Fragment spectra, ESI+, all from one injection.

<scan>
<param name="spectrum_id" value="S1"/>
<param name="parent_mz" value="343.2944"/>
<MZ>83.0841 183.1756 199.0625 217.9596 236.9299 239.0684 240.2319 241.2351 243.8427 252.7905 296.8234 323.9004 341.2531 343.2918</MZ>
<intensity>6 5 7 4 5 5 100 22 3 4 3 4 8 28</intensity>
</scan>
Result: Composition C19H39N2O3+; not identified further. A better scan would help confirm this. Eluted at 390 s.

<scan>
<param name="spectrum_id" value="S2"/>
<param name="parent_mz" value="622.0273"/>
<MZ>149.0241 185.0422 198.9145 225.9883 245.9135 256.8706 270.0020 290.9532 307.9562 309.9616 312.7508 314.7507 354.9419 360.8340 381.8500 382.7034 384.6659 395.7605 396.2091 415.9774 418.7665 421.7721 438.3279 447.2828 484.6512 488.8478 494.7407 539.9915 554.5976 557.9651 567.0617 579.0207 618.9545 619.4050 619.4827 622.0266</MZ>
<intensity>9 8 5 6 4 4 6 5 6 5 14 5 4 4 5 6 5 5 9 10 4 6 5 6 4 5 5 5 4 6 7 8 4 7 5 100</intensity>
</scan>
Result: Mass differences fit HNCO to 579.0207. Eluted at 495 s.

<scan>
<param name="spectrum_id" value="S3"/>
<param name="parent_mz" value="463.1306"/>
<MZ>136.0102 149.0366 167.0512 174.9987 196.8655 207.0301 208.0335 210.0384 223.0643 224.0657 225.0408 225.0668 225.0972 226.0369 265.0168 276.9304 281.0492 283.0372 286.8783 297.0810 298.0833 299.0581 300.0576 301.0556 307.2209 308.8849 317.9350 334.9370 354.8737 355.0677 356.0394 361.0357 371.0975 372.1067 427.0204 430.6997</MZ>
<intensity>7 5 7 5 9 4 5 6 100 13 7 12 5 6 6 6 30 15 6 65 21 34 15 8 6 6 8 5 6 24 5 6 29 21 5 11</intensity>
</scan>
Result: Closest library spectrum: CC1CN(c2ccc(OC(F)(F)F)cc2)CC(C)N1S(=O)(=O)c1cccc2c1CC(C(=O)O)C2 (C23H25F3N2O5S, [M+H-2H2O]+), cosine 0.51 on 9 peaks; too weak to name it. Eluted at 572 s.

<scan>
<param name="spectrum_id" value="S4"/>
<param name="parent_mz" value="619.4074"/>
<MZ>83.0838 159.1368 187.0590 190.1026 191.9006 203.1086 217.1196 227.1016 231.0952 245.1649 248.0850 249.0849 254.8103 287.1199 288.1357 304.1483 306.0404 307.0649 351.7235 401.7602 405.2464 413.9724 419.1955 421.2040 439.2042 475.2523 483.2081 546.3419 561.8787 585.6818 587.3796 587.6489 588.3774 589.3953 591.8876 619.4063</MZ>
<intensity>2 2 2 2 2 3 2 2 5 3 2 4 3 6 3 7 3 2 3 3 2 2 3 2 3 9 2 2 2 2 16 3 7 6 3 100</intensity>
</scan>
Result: Mass differences fit CH2O to 589.3953, CH4O to 587.3796. Eluted at 647 s.

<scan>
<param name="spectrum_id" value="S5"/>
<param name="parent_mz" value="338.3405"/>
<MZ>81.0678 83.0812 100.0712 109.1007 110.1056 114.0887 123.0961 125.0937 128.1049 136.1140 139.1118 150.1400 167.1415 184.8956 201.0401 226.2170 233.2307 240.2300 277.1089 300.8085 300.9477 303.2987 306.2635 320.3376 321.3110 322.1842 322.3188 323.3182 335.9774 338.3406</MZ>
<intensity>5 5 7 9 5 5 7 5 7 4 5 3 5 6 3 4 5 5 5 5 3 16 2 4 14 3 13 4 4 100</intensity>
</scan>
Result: Ion formula probably C22H44NO+. Eluted at 695 s.

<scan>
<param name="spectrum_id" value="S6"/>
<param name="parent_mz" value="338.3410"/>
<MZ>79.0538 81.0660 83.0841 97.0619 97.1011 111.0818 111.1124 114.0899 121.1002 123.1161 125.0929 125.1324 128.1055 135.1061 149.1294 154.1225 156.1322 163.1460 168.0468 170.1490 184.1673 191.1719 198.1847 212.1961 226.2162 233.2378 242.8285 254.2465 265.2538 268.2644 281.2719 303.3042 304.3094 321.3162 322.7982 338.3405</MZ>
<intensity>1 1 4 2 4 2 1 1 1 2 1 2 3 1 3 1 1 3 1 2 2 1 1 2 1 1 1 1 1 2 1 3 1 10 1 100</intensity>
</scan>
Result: Composition C22H44NO+; not identified further. Eluted at 697 s.

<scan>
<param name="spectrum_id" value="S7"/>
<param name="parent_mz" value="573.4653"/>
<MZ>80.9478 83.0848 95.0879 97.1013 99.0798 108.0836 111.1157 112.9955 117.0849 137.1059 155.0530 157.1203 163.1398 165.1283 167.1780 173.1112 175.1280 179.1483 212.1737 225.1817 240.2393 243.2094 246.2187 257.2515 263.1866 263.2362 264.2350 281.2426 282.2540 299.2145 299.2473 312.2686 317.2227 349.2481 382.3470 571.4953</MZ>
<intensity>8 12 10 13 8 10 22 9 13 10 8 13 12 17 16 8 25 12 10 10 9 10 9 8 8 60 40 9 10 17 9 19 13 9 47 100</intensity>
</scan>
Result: No annotation. Eluted at 716 s.

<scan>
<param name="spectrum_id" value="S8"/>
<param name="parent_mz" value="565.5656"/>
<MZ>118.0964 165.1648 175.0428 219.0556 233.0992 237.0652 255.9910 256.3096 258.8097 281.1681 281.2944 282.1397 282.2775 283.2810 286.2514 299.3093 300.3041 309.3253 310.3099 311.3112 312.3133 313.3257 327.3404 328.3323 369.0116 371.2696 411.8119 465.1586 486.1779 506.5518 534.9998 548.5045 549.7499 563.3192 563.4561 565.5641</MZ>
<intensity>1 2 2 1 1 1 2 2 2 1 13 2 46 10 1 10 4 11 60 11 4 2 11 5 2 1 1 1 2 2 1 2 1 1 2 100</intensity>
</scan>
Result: Composition C36H73N2O2+; not identified further. A better scan would help confirm this. Eluted at 726 s.

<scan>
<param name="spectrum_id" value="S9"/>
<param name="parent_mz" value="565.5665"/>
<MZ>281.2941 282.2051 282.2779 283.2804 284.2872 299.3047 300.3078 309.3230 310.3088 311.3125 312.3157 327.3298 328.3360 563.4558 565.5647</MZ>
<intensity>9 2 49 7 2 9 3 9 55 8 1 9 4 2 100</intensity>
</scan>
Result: Likely N-[2-(hexadecanoylamino)ethyl]octadecanamide, CCCCCCCCCCCCCCCCCC(=O)NCCNC(=O)CCCCCCCCCCCCCCC or a close isomer (C36H72N2O2, [M+H]+). Likely class: Fatty Acyls. Eluted at 728 s.
Annotated peaks: 281.2941 C18H37N2+ | 282.2779 C18H36NO+ | 299.3047 C18H39N2O+ | 309.3230 C20H41N2+ | 310.3088 C20H40NO+ | 565.5647 precursor
Possible structures for C36H72N2O2 [M+H]+ (probability): N-[2-(hexadecanoylamino)ethyl]octadecanamide, CCCCCCCCCCCCCCCCCC(=O)NCCNC(=O)CCCCCCCCCCCCCCC, p=0.73 | none of these, p=0.27

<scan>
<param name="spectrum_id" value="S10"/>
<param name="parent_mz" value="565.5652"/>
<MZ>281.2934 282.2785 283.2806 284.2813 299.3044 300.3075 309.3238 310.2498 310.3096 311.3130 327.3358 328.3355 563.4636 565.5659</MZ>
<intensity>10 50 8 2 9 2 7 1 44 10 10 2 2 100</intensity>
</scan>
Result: Composition C36H73N2O2+; not identified further. Likely class: Fatty Acyls. Eluted at 729 s.
Annotated peaks: 281.2934 C18H37N2+ | 299.3044 C18H39N2O+ | 309.3238 C20H41N2+ | 310.3096 C20H40NO+ | 327.3358 C20H43N2O+ | 565.5659 precursor

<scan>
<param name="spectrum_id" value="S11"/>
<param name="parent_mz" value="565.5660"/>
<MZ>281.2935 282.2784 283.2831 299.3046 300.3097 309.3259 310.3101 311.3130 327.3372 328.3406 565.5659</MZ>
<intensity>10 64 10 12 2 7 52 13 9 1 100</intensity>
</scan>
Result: Composition C36H73N2O2+; not identified further. A better scan would help confirm this. Eluted at 734 s.

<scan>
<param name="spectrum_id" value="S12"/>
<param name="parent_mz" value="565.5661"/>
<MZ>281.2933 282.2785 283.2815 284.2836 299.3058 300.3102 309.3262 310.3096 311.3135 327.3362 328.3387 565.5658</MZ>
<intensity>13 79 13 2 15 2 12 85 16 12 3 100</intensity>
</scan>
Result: Likely N-[2-(hexadecanoylamino)ethyl]octadecanamide, CCCCCCCCCCCCCCCCCC(=O)NCCNC(=O)CCCCCCCCCCCCCCC or a close isomer (C36H72N2O2, [M+H]+). Eluted at 736 s.

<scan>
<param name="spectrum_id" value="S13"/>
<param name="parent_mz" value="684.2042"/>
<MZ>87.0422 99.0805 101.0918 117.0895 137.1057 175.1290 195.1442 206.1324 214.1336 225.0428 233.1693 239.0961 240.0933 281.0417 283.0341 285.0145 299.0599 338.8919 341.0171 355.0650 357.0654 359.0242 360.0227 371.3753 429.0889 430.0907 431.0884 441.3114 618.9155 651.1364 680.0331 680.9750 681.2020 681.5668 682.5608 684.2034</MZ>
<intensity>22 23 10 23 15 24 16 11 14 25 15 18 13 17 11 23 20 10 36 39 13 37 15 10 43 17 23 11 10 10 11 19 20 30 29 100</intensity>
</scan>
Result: No confident match or formula. Eluted at 762 s.

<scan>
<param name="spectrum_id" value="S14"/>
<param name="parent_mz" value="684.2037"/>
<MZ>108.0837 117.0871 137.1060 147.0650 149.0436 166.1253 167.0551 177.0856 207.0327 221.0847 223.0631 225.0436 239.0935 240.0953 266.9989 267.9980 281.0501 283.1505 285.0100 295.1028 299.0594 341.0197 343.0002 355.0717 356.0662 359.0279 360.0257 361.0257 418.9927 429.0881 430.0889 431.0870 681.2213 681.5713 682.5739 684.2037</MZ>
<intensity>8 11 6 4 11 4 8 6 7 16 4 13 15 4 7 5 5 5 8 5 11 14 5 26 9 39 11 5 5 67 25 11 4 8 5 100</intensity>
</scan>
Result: No confident match or formula. Eluted at 765 s.

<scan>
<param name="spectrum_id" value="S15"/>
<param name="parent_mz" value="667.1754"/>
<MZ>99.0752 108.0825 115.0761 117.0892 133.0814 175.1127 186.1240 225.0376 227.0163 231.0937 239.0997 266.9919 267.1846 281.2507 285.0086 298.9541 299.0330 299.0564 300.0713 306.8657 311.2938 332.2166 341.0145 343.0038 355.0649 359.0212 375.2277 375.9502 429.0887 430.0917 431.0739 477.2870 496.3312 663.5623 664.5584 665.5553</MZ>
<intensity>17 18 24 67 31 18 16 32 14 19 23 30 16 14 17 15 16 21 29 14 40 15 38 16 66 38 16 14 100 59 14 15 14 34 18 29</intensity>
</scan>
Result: Reads as siloxane background ion. A better scan would help confirm this. Eluted at 771 s.

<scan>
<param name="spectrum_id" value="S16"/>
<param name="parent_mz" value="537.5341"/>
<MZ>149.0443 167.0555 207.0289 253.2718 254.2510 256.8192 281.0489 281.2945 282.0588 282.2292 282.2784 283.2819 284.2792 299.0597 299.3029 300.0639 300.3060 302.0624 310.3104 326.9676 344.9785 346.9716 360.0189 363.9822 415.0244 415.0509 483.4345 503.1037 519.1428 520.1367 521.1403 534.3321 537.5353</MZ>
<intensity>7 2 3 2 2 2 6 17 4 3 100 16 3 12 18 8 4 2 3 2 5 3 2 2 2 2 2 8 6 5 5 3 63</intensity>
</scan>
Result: Ranked ion formulas (unconfirmed): C34H69N2O2+ (score 0.13, explains 30%). Eluted at 783 s.

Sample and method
Mass spectrometer: maXis
Run details: method: maXis; run type: standard; material: brefeldin A
Title: Standards and Controls Relating to Belizean Sediment Metabolome Analysis
